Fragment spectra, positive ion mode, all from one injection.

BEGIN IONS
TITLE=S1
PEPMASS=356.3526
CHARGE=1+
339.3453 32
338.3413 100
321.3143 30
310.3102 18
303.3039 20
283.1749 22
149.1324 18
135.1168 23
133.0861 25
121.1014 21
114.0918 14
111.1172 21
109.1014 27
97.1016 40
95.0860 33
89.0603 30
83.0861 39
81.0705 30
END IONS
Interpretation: Fragments: 338.3413 C22H44NO+, 97.1016 C7H13+, 83.0861 C6H11+. Ion C22H46NO2+, likely [M+H]+ of C22H45NO2; structure open. Class: Fatty Acyls. Estimated probability 0.88. Retention time: 5.7 min.

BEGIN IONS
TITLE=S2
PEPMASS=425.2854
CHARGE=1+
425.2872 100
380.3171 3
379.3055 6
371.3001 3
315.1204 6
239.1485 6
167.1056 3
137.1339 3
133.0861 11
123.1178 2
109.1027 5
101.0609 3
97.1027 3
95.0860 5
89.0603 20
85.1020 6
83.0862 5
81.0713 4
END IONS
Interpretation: Small ions: 123.1178 C9H15+, 95.0860 C7H11+, 89.0603 C4H9O2+, 85.1020 C6H13+, 83.0862 C6H11+. No confident formula. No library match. Retention time: 5.7 min.

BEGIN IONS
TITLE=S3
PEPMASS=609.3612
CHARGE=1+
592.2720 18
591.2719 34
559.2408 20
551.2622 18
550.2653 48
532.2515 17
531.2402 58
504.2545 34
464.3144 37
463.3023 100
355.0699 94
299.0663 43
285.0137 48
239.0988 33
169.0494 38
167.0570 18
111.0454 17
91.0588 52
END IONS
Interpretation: No confident formula. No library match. Retention time: 5.7 min.

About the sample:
Mass spectrometer: Q Exactive
Run type: blank
Dataset: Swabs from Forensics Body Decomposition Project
